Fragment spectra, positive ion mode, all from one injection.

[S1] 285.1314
95.055 0.13
105.069 0.11 <C8H9+>
123.042 0.18
125.062 0.25
141.054 1.00 <C7H9O3+>
151.077 0.17 <C9H11O2+>
153.121 0.14
161.098 0.15
165.054 0.11 <C9H9O3+>
181.123 0.16 <C11H17O2+>
189.083 0.12
205.121 0.16 <C13H17O2+>
223.129 0.22
249.109 0.35 <C14H17O4+>
Annotation?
C14H21O6+; most likely C14H20O6 as [M+H]+. No structure assigned. This scan alone may not settle the call. tR 3.4 min.

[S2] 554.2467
126.021 0.04
148.007 0.04
209.132 0.02 <C16H17+>
411.287 0.02
484.230 0.04 <C27H34NO7+>
500.218 0.04 <C29H30N3O5+>
502.260 0.02
518.222 0.05 <C29H32N3O6+>
519.215 0.02 <C29H31N2O7+>
536.238 0.14 <C29H34N3O7+>
537.242 0.05
538.229 0.02
552.232 0.02
554.246 1.00 <precursor>
Annotation?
Best ion formula, uncertain: C29H36N3O8+. This scan alone may not settle the call. tR 4.4 min.

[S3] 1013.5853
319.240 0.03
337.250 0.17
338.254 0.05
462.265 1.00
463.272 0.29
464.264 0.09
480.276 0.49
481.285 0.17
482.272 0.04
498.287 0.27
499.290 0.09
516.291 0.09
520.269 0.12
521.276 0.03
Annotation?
Best ion formula, uncertain: C52H89N2O13S2+. This ion alone may not settle the call. tR 4.4 min.

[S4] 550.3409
159.115 0.08
253.199 0.08 <C16H29S+>
255.212 0.08
273.218 0.08 <C19H29O+>
363.301 0.11
381.315 0.49 <C24H45OS+>
382.313 0.12
399.324 1.00
400.330 0.22
417.336 0.44 <C24H49O3S+>
418.332 0.13
453.298 0.10 <C26H45O4S+>
455.307 0.07 <C22H47O7S+>
479.275 0.09
Annotation?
Ion formula C27H52NO8S+; adduct and structure open. Class: Steroids and steroid derivatives. tR 4.9 min.

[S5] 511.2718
145.100 0.08 <C11H13+>
155.086 0.10 <C12H11+>
157.100 0.08 <C12H13+>
159.116 0.08 <C12H15+>
173.098 0.19
183.115 0.12 <C14H15+>
197.135 0.12 <C12H21S+>
209.132 0.12 <C16H17+>
211.148 0.10 <C16H19+>
355.261 0.19 <C24H35O2+>
395.287 0.09
413.304 1.00 <C27H41O3+>
414.305 0.35
431.317 0.17 <C27H43O4+>
Best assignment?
Ion formula C27H43O7S+; adduct and structure open. This scan alone may not settle the call. tR 4.9 min.

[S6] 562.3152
142.937 0.12
148.004 1.00
149.998 0.05 <C5H5NNaOS+>
387.291 0.05
401.265 0.04
524.248 0.03
526.297 0.31
527.312 0.08
528.288 0.07
544.278 0.03
544.313 0.03
559.265 0.05
560.262 0.07
Annotation?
Best ion formula, uncertain: C29H49NNaO6S+. This ion alone may not settle the call. tR 5.3 min.

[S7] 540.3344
126.021 0.55 <C2H8NO3S+>
145.101 0.47 <C11H13+>
159.119 0.43 <C9H19S+>
171.120 0.40 <C10H19S+>
173.131 0.41 <C13H17+>
199.150 0.42 <C12H23S+>
250.110 0.48
253.195 0.54 <C19H25+>
379.294 0.64
441.331 0.79 <C29H45O3+>
457.328 0.83 <C29H45O4+>
458.331 0.65
459.344 1.00 <C29H47O4+>
504.310 0.62 <C29H46NO4S+>
What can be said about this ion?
Best ion formula, uncertain: C29H50NO6S+. tR 5.3 min.

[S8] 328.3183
102.077 0.03
102.093 0.04
106.086 0.05 <C4H12NO2+>
153.073 0.02
158.093 0.01
171.086 0.02
213.157 0.02
233.036 0.02
266.291 0.02
284.293 0.03 <C18H38NO+>
310.309 0.16 <C20H40NO+>
311.312 0.05
312.319 0.03
328.319 1.00 <precursor>
What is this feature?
Best ion formula, uncertain: C20H42NO2+. tR 5.4 min.

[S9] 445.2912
147.108 0.03
171.117 0.02 <C13H15+>
255.212 0.02 <C19H27+>
263.117 0.02
365.278 0.04 <C24H38NaO+>
383.214 0.02
385.233 0.06 <C22H34NaO4+>
385.272 0.17
386.261 0.05
403.240 0.02
403.277 0.02 <C23H40NaO4+>
442.387 0.03
443.274 0.04
445.291 1.00 <precursor>
What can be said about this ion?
Best ion formula, uncertain: C25H42NaO5+. This scan alone may not settle the call. tR 5.6 min.

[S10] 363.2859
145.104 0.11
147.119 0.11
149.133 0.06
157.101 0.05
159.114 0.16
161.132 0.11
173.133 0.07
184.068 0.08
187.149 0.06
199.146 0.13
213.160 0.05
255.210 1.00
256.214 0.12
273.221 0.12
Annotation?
Best ion formula, uncertain: C23H39O3+. This ion alone may not settle the call. Some main peaks are unassigned, so the spectrum may be mixed. tR 5.7 min.

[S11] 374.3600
102.091 0.07 <C5H12NO+>
312.324 1.00 <C20H42NO+>
313.328 0.20
356.350 0.06 <C22H46NO2+>
374.360 0.85 <precursor>
What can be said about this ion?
Likely 2-[hexadecyl-[2-(2-hydroxyethoxy)ethyl]amino]ethanol, CCCCCCCCCCCCCCCCN(CCO)CCOCCO or a close isomer (C22H47NO3, [M+H]+). Class: Organonitrogen compounds. tR 5.7 min.
Structure candidates for C22H47NO3 [M+H]+, most likely first: 0.72 2-[hexadecyl-[2-(2-hydroxyethoxy)ethyl]amino]ethanol, CCCCCCCCCCCCCCCCN(CCO)CCOCCO; 0.28 not listed

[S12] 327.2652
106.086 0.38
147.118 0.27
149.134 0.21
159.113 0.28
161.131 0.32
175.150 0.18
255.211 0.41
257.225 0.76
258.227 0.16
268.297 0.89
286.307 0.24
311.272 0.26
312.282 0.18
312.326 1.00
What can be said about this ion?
Low-mass fragments fit 149.134 C11H17+, 106.086 C4H12NO2+. No confident formula. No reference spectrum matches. tR 5.7 min.

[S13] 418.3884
132.101 0.07 <C6H14NO2+>
146.116 0.11 <C7H16NO2+>
268.299 0.04 <C18H38N+>
294.316 0.04
312.275 0.04
312.327 0.23 <C20H42NO+>
313.326 0.04
356.348 0.93 <C22H46NO2+>
357.354 0.20
358.363 0.04
418.385 1.00 <precursor>
What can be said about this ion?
[M+H]+ of C24H51NO4; a weak lead is CCCCCCCCCCCCCCCCN(CCOCCO)CCOCCO or something close to it. tR 5.7 min.
Structure candidates for C24H51NO4 [M+H]+, most likely first: 0.67 CCCCCCCCCCCCCCCCN(CCOCCO)CCOCCO; 0.33 not listed

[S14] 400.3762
102.091 0.06 <C5H12NO+>
150.108 0.03
294.314 0.04
338.340 0.98 <C22H44NO+>
339.341 0.19
382.365 0.08 <C24H48NO2+>
400.376 1.00 <precursor>
What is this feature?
Likely CCCCCCCCC=CCCCCCCCCN(CCO)CCOCCO or a close isomer (C24H49NO3, [M+H]+). tR 5.8 min.
Structure candidates for C24H49NO3 [M+H]+, most likely first: 0.71 CCCCCCCCC=CCCCCCCCCN(CCO)CCOCCO; 0.29 not listed

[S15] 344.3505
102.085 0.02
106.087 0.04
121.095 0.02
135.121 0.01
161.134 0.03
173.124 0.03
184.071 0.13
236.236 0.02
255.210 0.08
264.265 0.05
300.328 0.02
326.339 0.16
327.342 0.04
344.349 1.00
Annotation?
Losses from the precursor: H2O to 326.339. Low-mass fragments fit 121.095 C4H13N2O2+, 106.087 C4H12NO2+. No confident formula. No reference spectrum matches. tR 5.9 min.

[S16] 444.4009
132.098 0.11
146.120 0.13
248.136 0.04
255.184 0.05
338.146 0.04
338.294 0.05
338.339 0.43 <C22H44NO+>
339.343 0.16
378.334 0.06 <C24H44NO2+>
382.287 0.05
382.370 0.71 <C24H48NO2+>
383.354 0.14 <C24H47O3+>
386.129 0.04
444.401 1.00 <precursor>
What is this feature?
[M+H]+ of C26H53NO4; a weak lead is CCCCCCCCC=CCCCCCCCCN(CCOCCO)CCOCCO or something close to it. This scan alone may not settle the call. tR 5.9 min.
Structure candidates for C26H53NO4 [M+H]+, most likely first: 0.61 CCCCCCCCC=CCCCCCCCCN(CCOCCO)CCOCCO; 0.04 CCCCCCCCC=CCCCCCCCCN(C(C)OCCO)C(C)OCCO; 0.35 not listed

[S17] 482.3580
98.981 0.05
104.107 0.88 <C5H14NO+>
105.110 0.09
125.000 0.33 <C2H6O4P+>
126.004 0.05
126.023 0.05
147.113 0.06
184.072 1.00 <C5H15NO4P+>
213.158 0.07
215.177 0.06 <C16H23+>
216.976 0.04
308.287 0.04
383.337 0.05
482.361 0.24 <precursor>
Annotation?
Probably LPC O-16:0, C24H52NO6P, as [M+H]+. tR 6.0 min.

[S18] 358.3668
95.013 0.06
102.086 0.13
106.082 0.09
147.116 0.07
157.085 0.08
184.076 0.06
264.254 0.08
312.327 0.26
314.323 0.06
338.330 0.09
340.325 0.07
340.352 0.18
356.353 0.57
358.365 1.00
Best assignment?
Best ion formula, uncertain: C22H48NO2+. tR 6.1 min.

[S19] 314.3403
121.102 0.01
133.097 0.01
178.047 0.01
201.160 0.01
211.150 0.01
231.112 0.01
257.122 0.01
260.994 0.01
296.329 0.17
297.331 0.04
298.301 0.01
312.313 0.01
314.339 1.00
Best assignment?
Losses from the precursor: H2O to 296.329. Tentative formulas, best first: C20H44NO+, score 0.80. Top candidate: [M+H]+ of C20H43NO. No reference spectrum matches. tR 6.1 min.

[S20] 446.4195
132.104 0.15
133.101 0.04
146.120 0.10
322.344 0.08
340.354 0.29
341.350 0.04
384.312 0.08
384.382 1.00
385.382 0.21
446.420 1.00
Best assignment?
Tentative formulas, best first: C26H56NO4+, score 0.13. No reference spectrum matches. tR 6.2 min.

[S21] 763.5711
146.962 0.07
146.982 0.18 <C2H5NaO4P+>
184.072 0.18
186.070 0.10
204.089 0.07
206.051 0.05
580.504 1.00
581.404 0.05
581.514 0.51
582.517 0.11
666.486 0.05
704.381 0.06
704.503 0.44 <C39H72NNaO6P+>
705.496 0.12 <C38H71N2NaO6P+>
Annotation?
C42H81N2NaO6P+; most likely C42H81N2O6P as [M+Na]+. No structure assigned. tR 6.4 min.

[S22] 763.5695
146.981 0.29
184.070 0.35
185.073 0.05
204.085 0.11
291.227 0.06
462.255 0.05
540.518 0.05 <C37H66NO+>
542.487 0.08
580.503 1.00
581.519 0.36
582.513 0.11
704.497 0.27 <C39H72NNaO6P+>
705.504 0.26
706.504 0.12
Annotation?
C42H81N2NaO6P+; most likely C42H81N2O6P as [M+Na]+. No structure assigned. tR 6.4 min.

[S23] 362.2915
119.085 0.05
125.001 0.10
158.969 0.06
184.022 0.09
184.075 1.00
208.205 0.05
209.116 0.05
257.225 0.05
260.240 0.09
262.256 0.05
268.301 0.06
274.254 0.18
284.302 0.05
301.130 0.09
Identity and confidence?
Tentative formulas, best first: C19H40NO5+, score 0.38. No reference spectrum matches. tR 6.5 min.

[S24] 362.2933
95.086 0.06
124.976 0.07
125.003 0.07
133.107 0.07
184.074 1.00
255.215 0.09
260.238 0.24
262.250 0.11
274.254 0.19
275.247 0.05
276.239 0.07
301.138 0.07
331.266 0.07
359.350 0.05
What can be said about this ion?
Low-mass fragments fit 95.086 C7H11+. Tentative formulas, best first: C19H40NO5+, score 0.09. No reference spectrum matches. tR 6.6 min.

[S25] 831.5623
138.053 0.04 <C7H8NO2+>
140.071 0.05 <C7H10NO2+>
184.072 1.00 <C5H15NO4P+>
185.067 0.07
544.512 0.06 <C36H66NO2+>
580.454 0.08
580.502 0.19
581.500 0.08
667.466 0.04
704.508 0.18
705.506 0.14
727.554 0.04
763.569 0.17
764.567 0.12
Which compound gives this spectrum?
A weak lead: PE 42:9, C47H76NO8P, [M+NH4]+. tR 7.0 min.

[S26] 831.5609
146.975 0.04
184.072 1.00 <C5H15NO4P+>
185.073 0.03
580.507 0.17
581.505 0.05
704.510 0.08
705.438 0.03
705.499 0.05
706.500 0.03
763.579 0.12
764.566 0.07
Best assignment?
A weak lead: PE 42:9, C47H76NO8P, [M+NH4]+. tR 7.1 min.

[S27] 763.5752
146.983 0.17
184.073 0.11
391.246 0.05
580.507 1.00
581.406 0.05
581.511 0.49
582.515 0.08
704.502 0.38 <C39H72NNaO6P+>
705.505 0.20
706.500 0.05
763.573 0.17 <precursor>
Best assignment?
C42H81N2NaO6P+; most likely C42H81N2O6P as [M+Na]+. No structure assigned. tR 7.2 min.

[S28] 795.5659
146.976 0.12
184.073 1.00
542.495 0.18 <C36H64NO2+>
543.487 0.27
544.509 0.21 <C36H66NO2+>
580.508 0.13
666.478 0.31
667.487 0.14
668.503 0.29
669.504 0.14
705.496 0.09
725.500 0.09 <C43H70N2O5P+>
726.567 0.14
727.573 0.20
What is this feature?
C44H80N2O8P+; most likely C44H76NO8P as [M+NH4]+. No structure assigned. tR 7.4 min.

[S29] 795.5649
146.982 0.11 <C4H4O4P+>
184.071 1.00 <C5H15NO4P+>
185.074 0.08
542.476 0.08 <C32H64NO5+>
544.506 0.21
581.523 0.09
666.493 0.20
667.480 0.11
668.509 0.22
669.462 0.11
669.511 0.15
727.563 0.17
728.573 0.08
739.554 0.11 <C43H80O7P+>
Annotation?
C44H80N2O8P+; most likely C44H76NO8P as [M+NH4]+. No structure assigned. tR 7.6 min.

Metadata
Source given for the study: animalia
Acquired on: maXis
Preparation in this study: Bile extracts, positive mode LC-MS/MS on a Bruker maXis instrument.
Material: bile
Method: positive mode LC-MS/MS, maXis
Project: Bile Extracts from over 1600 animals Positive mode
